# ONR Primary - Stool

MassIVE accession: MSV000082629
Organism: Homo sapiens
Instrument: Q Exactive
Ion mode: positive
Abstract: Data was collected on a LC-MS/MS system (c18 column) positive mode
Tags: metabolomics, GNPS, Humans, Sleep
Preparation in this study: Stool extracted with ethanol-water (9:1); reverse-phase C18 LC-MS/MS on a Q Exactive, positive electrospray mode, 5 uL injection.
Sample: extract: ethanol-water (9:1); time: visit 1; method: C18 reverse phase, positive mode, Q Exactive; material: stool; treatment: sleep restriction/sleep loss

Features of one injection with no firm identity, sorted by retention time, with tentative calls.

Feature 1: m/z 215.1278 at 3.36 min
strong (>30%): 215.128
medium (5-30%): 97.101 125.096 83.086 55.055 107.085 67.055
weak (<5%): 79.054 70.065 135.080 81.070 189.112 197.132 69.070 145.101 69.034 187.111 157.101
Neutral losses: C5H8O4 to 83.086. Fragments with one fitting formula: 125.096 C8H13O+, 107.085 C8H11+, 97.101 C7H13+, 83.086 C6H11+, 81.070 C6H9+, 79.054 C6H7+, 70.065 C4H8N+, 69.070 C5H9+, 69.034 C4H5O+, 67.055 C5H7+, 55.055 C4H7+.

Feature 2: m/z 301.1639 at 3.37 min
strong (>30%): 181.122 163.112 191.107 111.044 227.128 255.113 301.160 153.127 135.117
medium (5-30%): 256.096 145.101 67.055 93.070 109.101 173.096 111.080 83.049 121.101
Tentative formulas, best first: C15H25O6+ (score 0.64, explains 86%). Top candidate: [M+H]+ of C15H24O6. If C15H25O6+: peaks explained: 227.128 C12H19O4+, 191.107 C12H15O2+, 181.122 C11H17O2+, 173.096 C12H13O+, 163.112 C11H15O+, 153.127 C10H17O+, 145.101 C11H13+, 135.117 C10H15+, 121.101 C9H13+, 111.080 C7H11O+, 111.044 C6H7O2+, 109.101 C8H13+, 93.070 C7H9+, 83.049 C5H7O+, 67.055 C5H7+. Neutral losses: C6H12O6 to 121.101.

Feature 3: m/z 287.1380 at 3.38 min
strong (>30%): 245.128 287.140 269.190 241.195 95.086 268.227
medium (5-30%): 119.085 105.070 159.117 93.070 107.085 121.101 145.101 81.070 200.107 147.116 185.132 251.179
Ion formula probably C16H19N2O3+. Another ion of the same compound would help confirm this.
Peak assignments: m/z 81.070 C6H9+; m/z 93.070 C7H9+; m/z 95.086 C7H11+; m/z 105.070 C8H9+; m/z 107.085 C8H11+; m/z 119.085 C9H11+; m/z 121.101 C9H13+; m/z 145.101 C11H13+; m/z 147.116 C11H15+; m/z 159.117 C12H15+; m/z 185.132 C14H17+; m/z 200.107 C13H14NO+ (loss of C3H5NO2); m/z 245.128 C14H17N2O2+ (loss of C2H2O); m/z 287.140 C16H19N2O3+ precursor

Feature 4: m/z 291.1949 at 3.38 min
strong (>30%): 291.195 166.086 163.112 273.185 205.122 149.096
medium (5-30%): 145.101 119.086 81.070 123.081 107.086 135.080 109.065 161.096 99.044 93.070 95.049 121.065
The ion is C18H27O3+.
Peak assignments: m/z 81.070 C6H9+; m/z 93.070 C7H9+; m/z 95.049 C6H7O+; m/z 99.044 C5H7O2+; m/z 107.086 C8H11+; m/z 109.065 C7H9O+; m/z 119.086 C9H11+; m/z 121.065 C8H9O+; m/z 123.081 C8H11O+; m/z 135.080 C9H11O+; m/z 145.101 C11H13+; m/z 149.096 C10H13O+; m/z 161.096 C11H13O+; m/z 163.112 C11H15O+; m/z 205.122 C13H17O2+ (loss of C5H10O); m/z 273.185 C18H25O2+ (loss of H2O); m/z 291.195 C18H27O3+ precursor

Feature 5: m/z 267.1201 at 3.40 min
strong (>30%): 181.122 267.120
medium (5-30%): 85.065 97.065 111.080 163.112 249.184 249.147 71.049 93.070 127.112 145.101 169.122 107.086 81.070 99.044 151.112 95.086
Likely formula C12H20O5 ([M+Na]+, ion C12H20NaO5+). This scan alone may not settle the call.
Peak assignments: m/z 71.049 C4H7O+; m/z 81.070 C6H9+; m/z 85.065 C5H9O+; m/z 93.070 C7H9+; m/z 95.086 C7H11+; m/z 97.065 C6H9O+; m/z 99.044 C5H7O2+; m/z 107.086 C8H11+; m/z 111.080 C7H11O+; m/z 127.112 C8H15O+; m/z 145.101 C11H13+; m/z 151.112 C10H15O+; m/z 163.112 C11H15O+; m/z 169.122 C10H17O2+ (loss of C2H3NaO3); m/z 181.122 C11H17O2+ (loss of CH3NaO3); m/z 267.120 C12H20NaO5+ precursor

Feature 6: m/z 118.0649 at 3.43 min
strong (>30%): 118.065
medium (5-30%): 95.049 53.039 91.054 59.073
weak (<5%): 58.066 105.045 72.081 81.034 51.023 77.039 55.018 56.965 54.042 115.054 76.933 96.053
Ion formula probably C8H8N+.

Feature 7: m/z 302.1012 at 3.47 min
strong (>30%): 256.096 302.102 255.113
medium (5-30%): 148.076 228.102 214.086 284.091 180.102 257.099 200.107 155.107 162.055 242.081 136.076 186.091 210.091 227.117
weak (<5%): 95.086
Ion formula probably C16H16NO5+.
Peak assignments: m/z 95.086 C7H11+; m/z 136.076 C8H10NO+; m/z 148.076 C9H10NO+; m/z 162.055 C9H8NO2+; m/z 186.091 C12H12NO+; m/z 200.107 C13H14NO+; m/z 210.091 C14H12NO+ (loss of C2H4O4); m/z 214.086 C13H12NO2+ (loss of C3H4O3); m/z 228.102 C14H14NO2+ (loss of C2H2O3); m/z 242.081 C14H12NO3+ (loss of C2H4O2); m/z 256.096 C15H14NO3+ (loss of CH2O2); m/z 284.091 C16H14NO4+ (loss of H2O); m/z 302.102 C16H16NO5+ precursor

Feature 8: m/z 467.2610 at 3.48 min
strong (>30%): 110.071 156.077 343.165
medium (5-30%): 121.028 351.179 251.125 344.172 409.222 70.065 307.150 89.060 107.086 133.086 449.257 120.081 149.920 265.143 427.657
Tentative formulas, best first: C21H35N6O6+ (score 0.13, explains 86%). Fragments with one fitting formula: 156.077 C6H10N3O2+, 133.086 C6H13O3+, 120.081 C8H10N+, 110.071 C5H8N3+, 107.086 C8H11+, 89.060 C4H9O2+, 70.065 C4H8N+. Possible markers: 110.071 (histidine immonium).

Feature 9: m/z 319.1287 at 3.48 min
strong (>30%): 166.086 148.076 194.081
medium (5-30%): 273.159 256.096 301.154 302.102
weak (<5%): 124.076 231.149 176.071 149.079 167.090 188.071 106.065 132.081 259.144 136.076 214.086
Ion formula probably C16H19N2O5+.
Peak assignments: m/z 124.076 C7H10NO+; m/z 148.076 C9H10NO+; m/z 166.086 C9H12NO2+; m/z 176.071 C10H10NO2+; m/z 194.081 C10H12NO3+; m/z 231.149 C14H19N2O+ (loss of C2O4); m/z 256.096 C15H14NO3+ (loss of CH5NO2); m/z 302.102 C16H16NO5+ (loss of NH3)

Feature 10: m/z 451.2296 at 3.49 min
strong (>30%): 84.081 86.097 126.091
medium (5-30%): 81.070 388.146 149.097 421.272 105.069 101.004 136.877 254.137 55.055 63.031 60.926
Fragments with one fitting formula: 149.097 C10H13O+, 126.091 C7H12NO+, 105.069 C8H9+, 86.097 C5H12N+, 84.081 C5H10N+, 81.070 C6H9+, 55.055 C4H7+. Possible markers: 86.097 (leucine or isoleucine immonium), 84.081 (lysine or pipecolate immonium).

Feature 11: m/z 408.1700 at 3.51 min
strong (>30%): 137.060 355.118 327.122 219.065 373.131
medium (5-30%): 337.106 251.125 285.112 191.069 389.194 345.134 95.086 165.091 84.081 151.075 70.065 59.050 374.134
Fragments with one fitting formula: 95.086 C7H11+, 84.081 C5H10N+, 70.065 C4H8N+, 59.050 C3H7O+.

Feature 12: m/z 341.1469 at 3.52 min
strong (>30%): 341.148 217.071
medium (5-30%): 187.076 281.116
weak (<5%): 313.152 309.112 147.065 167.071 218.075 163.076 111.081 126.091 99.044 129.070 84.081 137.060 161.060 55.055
Ion formula probably C17H22N2NaO4+.
Peak assignments: m/z 55.055 C4H7+; m/z 84.081 C5H10N+; m/z 99.044 C5H7O2+; m/z 111.081 C7H11O+; m/z 126.091 C7H12NO+; m/z 129.070 C10H9+; m/z 137.060 C8H9O2+; m/z 147.065 C6H11O4+; m/z 161.060 C10H9O2+; m/z 163.076 C10H11O2+; m/z 167.071 C9H11O3+; m/z 187.076 C12H11O2+; m/z 217.071 C10H12NNaO3+•; m/z 313.152 C16H22N2NaO3+ (loss of CO); m/z 341.148 C17H22N2NaO4+ precursor

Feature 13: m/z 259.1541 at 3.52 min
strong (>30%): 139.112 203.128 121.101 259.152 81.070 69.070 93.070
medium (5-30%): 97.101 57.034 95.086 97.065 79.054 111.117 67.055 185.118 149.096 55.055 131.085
Tentative formulas, best first: C13H23O5+ (score 0.85, explains 97%). Top candidate: [M+H]+ of C13H22O5. If C13H23O5+: fragment formulas: 203.128 C10H19O4+, 185.118 C10H17O3+, 149.096 C10H13O+, 139.112 C9H15O+, 131.085 C10H11+, 121.101 C9H13+, 111.117 C8H15+, 97.101 C7H13+, 97.065 C6H9O+, 95.086 C7H11+, 93.070 C7H9+, 81.070 C6H9+, 79.054 C6H7+, 69.070 C5H9+, 67.055 C5H7+, 57.034 C3H5O+, 55.055 C4H7+. Neutral losses: C6H10O5 to 97.101.

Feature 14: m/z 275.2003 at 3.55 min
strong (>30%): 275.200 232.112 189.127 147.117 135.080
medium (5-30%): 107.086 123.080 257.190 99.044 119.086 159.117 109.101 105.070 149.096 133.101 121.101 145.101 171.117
The ion is C18H27O2+.
Peak assignments: m/z 99.044 C5H7O2+; m/z 105.070 C8H9+; m/z 107.086 C8H11+; m/z 109.101 C8H13+; m/z 119.086 C9H11+; m/z 121.101 C9H13+; m/z 123.080 C8H11O+; m/z 133.101 C10H13+; m/z 135.080 C9H11O+; m/z 145.101 C11H13+; m/z 147.117 C11H15+; m/z 149.096 C10H13O+; m/z 159.117 C12H15+; m/z 171.117 C13H15+; m/z 189.127 C13H17O+ (loss of C5H10O); m/z 257.190 C18H25O+ (loss of H2O); m/z 275.200 C18H27O2+ precursor

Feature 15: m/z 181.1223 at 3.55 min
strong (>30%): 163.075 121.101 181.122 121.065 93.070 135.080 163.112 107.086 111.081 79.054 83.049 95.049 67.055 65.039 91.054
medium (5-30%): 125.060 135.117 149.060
Neutral losses: H2O to 163.112, C2H6O to 135.080, C4H8 to 125.060, C2H4O2 to 121.101. Fragments with one fitting formula: 163.112 C11H15O+, 135.117 C10H15+, 135.080 C9H11O+, 125.060 C7H9O2+, 121.101 C9H13+, 121.065 C8H9O+, 111.081 C7H11O+, 107.086 C8H11+, 95.049 C6H7O+, 93.070 C7H9+, 91.054 C7H7+, 83.049 C5H7O+, 79.054 C6H7+, 67.055 C5H7+, 65.039 C5H5+. Possible markers: 91.054 (benzyl or tropylium).

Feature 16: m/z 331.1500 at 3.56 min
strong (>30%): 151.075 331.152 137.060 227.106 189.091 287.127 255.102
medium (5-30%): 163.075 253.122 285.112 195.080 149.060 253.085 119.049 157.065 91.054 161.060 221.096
Tentative formulas, best first: C17H24NaO5+ (score 0.10, explains 84%). Fragments with one fitting formula: 151.075 C9H11O2+, 137.060 C8H9O2+, 91.054 C7H7+.

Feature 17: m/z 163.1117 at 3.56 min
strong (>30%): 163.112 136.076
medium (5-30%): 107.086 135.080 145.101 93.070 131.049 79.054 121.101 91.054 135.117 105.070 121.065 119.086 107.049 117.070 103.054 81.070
The ion is C11H15O+.
Peak assignments: m/z 79.054 C6H7+ (loss of C5H8O); m/z 81.070 C6H9+ (loss of C5H6O); m/z 91.054 C7H7+ (loss of C4H8O); m/z 93.070 C7H9+ (loss of C4H6O); m/z 103.054 C8H7+ (loss of C3H8O); m/z 105.070 C8H9+ (loss of C3H6O); m/z 107.049 C7H7O+ (loss of C4H8); m/z 107.086 C8H11+ (loss of C3H4O); m/z 117.070 C9H9+ (loss of C2H6O); m/z 119.086 C9H11+ (loss of C2H4O); m/z 121.065 C8H9O+ (loss of C3H6); m/z 121.101 C9H13+ (loss of C2H2O); m/z 135.080 C9H11O+ (loss of C2H4); m/z 135.117 C10H15+ (loss of CO); m/z 145.101 C11H13+ (loss of H2O); m/z 163.112 C11H15O+ precursor

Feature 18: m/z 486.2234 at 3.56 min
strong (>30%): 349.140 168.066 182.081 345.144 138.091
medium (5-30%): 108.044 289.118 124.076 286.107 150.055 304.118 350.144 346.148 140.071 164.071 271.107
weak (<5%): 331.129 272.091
Tentative formulas, best first: C25H32N3O7+ (score 0.21, explains 94%). Fragments with one fitting formula: 168.066 C8H10NO3+, 140.071 C7H10NO2+, 138.091 C8H12NO+, 124.076 C7H10NO+, 108.044 C6H6NO+.

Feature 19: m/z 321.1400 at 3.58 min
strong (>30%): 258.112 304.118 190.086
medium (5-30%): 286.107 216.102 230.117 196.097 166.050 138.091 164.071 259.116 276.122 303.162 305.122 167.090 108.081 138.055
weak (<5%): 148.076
Fragments with one fitting formula: 138.091 C8H12NO+, 108.081 C7H10N+.

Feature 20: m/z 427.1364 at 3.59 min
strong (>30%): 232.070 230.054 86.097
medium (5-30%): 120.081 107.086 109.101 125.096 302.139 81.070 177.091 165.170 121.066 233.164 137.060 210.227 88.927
Fragments with one fitting formula: 125.096 C8H13O+, 120.081 C8H10N+, 109.101 C8H13+, 107.086 C8H11+, 86.097 C5H12N+, 81.070 C6H9+. Possible markers: 120.081 (phenylalanine immonium), 86.097 (leucine or isoleucine immonium).

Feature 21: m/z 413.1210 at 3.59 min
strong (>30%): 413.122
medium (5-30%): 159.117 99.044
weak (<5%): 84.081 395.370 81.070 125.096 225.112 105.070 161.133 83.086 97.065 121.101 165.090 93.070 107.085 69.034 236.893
Fragments with one fitting formula: 161.133 C12H17+, 159.117 C12H15+, 125.096 C8H13O+, 121.101 C9H13+, 107.085 C8H11+, 105.070 C8H9+, 99.044 C5H7O2+, 97.065 C6H9O+, 93.070 C7H9+, 84.081 C5H10N+, 83.086 C6H11+, 81.070 C6H9+. Possible markers: 84.081 (lysine or pipecolate immonium).

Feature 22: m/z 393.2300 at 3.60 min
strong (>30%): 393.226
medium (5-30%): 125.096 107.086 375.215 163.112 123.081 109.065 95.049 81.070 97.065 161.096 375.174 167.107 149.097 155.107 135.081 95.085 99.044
Fragments with one fitting formula: 167.107 C10H15O2+, 163.112 C11H15O+, 155.107 C9H15O2+, 149.097 C10H13O+, 135.081 C9H11O+, 125.096 C8H13O+, 123.081 C8H11O+, 109.065 C7H9O+, 107.086 C8H11+, 99.044 C5H7O2+, 97.065 C6H9O+, 95.085 C7H11+, 95.049 C6H7O+, 81.070 C6H9+.

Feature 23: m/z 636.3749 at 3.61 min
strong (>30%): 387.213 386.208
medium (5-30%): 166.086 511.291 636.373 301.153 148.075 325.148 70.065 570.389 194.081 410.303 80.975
Tentative formulas, best first: C29H61NNaO8P2+ (score 0.14, explains 95%). Fragments with one fitting formula: 166.086 C9H12NO2+, 70.065 C4H8N+.

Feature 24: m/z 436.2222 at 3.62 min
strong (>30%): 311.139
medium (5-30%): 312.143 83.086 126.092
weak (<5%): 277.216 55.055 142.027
Ion formula probably C25H30N3O4+. Another ion of the same compound would help confirm this.
Peak assignments: m/z 83.086 C6H11+; m/z 126.092 C7H12NO+; m/z 311.139 C18H19N2O3+

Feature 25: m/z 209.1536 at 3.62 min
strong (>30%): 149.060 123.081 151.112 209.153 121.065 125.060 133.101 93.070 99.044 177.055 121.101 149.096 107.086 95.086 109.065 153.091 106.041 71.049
The ion is C13H21O2+.
Peak assignments: m/z 71.049 C4H7O+; m/z 93.070 C7H9+; m/z 95.086 C7H11+; m/z 99.044 C5H7O2+; m/z 106.041 C7H6O+•; m/z 107.086 C8H11+; m/z 109.065 C7H9O+; m/z 121.065 C8H9O+ (loss of C5H12O); m/z 121.101 C9H13+ (loss of C4H8O2); m/z 123.081 C8H11O+ (loss of C5H10O); m/z 125.060 C7H9O2+ (loss of C6H12); m/z 133.101 C10H13+ (loss of C3H8O2); m/z 149.096 C10H13O+ (loss of C3H8O); m/z 151.112 C10H15O+ (loss of C3H6O); m/z 153.091 C9H13O2+ (loss of C4H8); m/z 209.153 C13H21O2+ precursor
